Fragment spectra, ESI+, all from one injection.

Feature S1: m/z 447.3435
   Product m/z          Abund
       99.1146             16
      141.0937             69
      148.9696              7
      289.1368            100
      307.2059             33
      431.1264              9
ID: Best ion formula, uncertain: C28H47O4+. Some main peaks are unassigned, so the spectrum may be mixed. Observed at 3865 s.

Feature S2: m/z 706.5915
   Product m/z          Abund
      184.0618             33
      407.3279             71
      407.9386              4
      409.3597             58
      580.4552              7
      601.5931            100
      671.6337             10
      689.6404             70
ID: Ion formula C43H80NO6+; adduct and structure open. This scan alone may not settle the call. Observed at 3708 s.

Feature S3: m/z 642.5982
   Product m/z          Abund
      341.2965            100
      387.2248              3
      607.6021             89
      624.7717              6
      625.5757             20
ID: Ion formula C39H80NO5+; adduct and structure open. Some main peaks are unassigned, so the spectrum may be mixed. Observed at 3823 s.

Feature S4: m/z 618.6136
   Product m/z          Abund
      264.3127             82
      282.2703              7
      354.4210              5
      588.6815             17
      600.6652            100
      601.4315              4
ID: Ion formula C41H80NO2+; adduct and structure open. This scan alone may not settle the call. Some main peaks are unassigned, so the spectrum may be mixed. Observed at 3799 s.

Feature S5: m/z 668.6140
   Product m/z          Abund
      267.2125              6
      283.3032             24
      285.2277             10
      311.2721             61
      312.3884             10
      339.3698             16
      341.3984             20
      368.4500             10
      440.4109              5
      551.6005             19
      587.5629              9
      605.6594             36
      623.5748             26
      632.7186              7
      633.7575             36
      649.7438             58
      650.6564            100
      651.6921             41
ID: Best ion formula, uncertain: C41H82NO5+. Some main peaks are unassigned, so the spectrum may be mixed. Observed at 3703 s.

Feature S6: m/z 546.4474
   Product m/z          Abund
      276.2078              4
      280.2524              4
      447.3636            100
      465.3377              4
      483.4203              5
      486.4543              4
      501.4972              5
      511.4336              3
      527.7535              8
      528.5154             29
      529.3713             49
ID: Best ion formula, uncertain: C34H60NO4+. Observed at 3847 s.

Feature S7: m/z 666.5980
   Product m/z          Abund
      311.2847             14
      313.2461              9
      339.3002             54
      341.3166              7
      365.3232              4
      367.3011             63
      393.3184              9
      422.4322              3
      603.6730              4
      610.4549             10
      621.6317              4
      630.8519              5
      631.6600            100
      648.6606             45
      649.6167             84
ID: Ion formula C41H80NO5+; adduct and structure open. This scan alone may not settle the call. Some main peaks are unassigned, so the spectrum may be mixed. Observed at 3717 s.

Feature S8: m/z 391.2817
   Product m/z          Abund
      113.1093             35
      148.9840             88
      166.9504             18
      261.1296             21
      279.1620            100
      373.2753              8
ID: Ion C24H39O4+, likely [M+H]+ of C24H38O4; structure open. Some main peaks are unassigned, so the spectrum may be mixed. Observed at 3760 s.

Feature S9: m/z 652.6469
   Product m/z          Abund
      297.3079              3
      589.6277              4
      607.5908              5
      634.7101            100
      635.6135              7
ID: Likely inorganic or metal-containing ion. (p = 0.65). Observed at 3861 s.

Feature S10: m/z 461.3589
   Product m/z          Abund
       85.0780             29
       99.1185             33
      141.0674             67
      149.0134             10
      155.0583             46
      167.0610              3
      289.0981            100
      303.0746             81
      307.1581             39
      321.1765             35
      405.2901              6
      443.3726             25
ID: Best ion formula, uncertain: C29H49O4+. This scan alone may not settle the call. Some main peaks are unassigned, so the spectrum may be mixed. Observed at 3749 s.

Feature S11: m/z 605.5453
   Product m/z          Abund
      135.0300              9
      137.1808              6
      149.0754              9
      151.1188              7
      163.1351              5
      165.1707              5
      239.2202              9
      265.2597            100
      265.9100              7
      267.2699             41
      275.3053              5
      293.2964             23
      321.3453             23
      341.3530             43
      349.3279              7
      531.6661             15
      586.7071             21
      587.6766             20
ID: Ion formula C39H73O4+; adduct and structure open. This scan alone may not settle the call. Observed at 3699 s.

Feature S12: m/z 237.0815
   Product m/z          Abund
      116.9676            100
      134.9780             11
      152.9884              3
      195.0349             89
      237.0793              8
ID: Likely calcium adduct ion: CaC8H21O3S+. (p = 0.93). Observed at 3834 s.

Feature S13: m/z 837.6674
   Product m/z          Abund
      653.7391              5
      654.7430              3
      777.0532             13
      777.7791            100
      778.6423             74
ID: Best ion formula, uncertain: C47H93N2NaO6P+. What was isolated is the M+2 isotope of that ion. Observed at 3709 s.

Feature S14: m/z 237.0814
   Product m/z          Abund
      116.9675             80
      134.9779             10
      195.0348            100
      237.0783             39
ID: Likely calcium adduct ion: CaC8H21O3S+. (p = 0.93). Observed at 3704 s.

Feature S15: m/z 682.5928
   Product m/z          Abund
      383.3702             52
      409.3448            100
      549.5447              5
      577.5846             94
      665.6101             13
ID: Ion formula C41H80NO6+; adduct and structure open. This scan alone may not settle the call. Observed at 3800 s.

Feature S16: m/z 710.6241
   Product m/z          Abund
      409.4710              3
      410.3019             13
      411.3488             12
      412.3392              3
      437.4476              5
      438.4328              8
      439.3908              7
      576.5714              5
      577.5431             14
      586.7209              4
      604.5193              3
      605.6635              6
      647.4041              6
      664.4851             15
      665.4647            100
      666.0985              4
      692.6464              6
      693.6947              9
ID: Best ion formula, uncertain: C43H84NO6+. Some main peaks are unassigned, so the spectrum may be mixed. Observed at 3805 s.

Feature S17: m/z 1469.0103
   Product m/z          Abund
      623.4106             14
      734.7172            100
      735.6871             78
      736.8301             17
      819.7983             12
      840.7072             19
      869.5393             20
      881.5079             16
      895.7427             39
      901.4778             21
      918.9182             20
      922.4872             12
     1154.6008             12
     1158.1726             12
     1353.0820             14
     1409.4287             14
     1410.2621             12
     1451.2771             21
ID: Best ion formula, uncertain: C81H148NO17P2+. This scan alone may not settle the call. Some main peaks are unassigned, so the spectrum may be mixed. Observed at 3825 s.

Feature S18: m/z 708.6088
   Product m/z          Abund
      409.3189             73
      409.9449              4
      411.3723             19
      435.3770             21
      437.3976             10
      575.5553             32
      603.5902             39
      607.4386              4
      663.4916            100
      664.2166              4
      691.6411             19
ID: Ion formula C43H82NO6+; adduct and structure open. This scan alone may not settle the call. Observed at 3809 s.

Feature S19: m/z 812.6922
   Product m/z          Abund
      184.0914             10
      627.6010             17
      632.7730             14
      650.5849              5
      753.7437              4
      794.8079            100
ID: Ion formula C48H94NO8+; adduct and structure open. This scan alone may not settle the call. Some main peaks are unassigned, so the spectrum may be mixed. Observed at 3713 s.

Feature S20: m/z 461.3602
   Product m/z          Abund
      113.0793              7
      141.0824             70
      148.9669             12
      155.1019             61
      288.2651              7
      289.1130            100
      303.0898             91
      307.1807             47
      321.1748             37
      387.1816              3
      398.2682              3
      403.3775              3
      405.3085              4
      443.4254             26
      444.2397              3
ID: Best ion formula, uncertain: C29H49O4+. This scan alone may not settle the call. Some main peaks are unassigned, so the spectrum may be mixed. Observed at 3811 s.

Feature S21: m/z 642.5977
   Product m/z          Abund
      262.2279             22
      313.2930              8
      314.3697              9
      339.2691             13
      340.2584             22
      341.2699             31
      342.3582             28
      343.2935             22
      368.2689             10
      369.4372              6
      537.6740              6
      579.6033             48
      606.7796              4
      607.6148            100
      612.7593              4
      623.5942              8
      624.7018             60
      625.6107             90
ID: Best ion formula, uncertain: C39H80NO5+. Some main peaks are unassigned, so the spectrum may be mixed. Observed at 3697 s.

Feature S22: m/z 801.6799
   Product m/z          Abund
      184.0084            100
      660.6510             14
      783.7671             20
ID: Best ion formula, uncertain: C46H94N2O6P+. This scan alone may not settle the call. Observed at 3781 s.

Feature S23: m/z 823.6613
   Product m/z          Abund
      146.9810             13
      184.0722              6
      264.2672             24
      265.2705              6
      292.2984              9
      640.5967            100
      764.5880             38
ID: Ion C46H93N2NaO6P+, likely [M+Na]+ of C46H93N2O6P; structure open. (p = 0.89). Observed at 3844 s.
Peak assignments: 764.5880 C43H84NNaO6P+; 292.2984 C20H38N+; 264.2672 C18H34N+; 146.9810 C2H5NaO4P+

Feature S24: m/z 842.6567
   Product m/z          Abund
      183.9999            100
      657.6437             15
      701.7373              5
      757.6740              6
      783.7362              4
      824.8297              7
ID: Best ion formula, uncertain: C48H93NO8P+. (p = 0.59). Observed at 3862 s.
Peak assignments: 183.9999 C3H7NO6P+

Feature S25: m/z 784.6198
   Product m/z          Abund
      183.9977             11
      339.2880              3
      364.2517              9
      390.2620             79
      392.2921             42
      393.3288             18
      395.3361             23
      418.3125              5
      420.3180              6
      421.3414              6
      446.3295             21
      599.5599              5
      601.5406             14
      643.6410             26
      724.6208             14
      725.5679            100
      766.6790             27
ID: Ion formula C45H87NO7P+; adduct and structure open. Likely class: Glycerophospholipids. This scan alone may not settle the call. (p = 0.94). Observed at 3756 s.
Peak assignments: 725.5679 C42H80NO6P+•; 601.5406 C39H71NO3+•; 421.3414 C23H50O4P+; 390.2620 C23H36NO4+

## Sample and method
Organism: Mus musculus
Mass spectrometer: LTQ Orbitrap Velos Pro
Method: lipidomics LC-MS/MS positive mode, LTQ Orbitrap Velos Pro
Time: 7 days
Material: lung
Project: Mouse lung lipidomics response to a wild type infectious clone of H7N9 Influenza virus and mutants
Tags: omics, lipidomics, H7N9
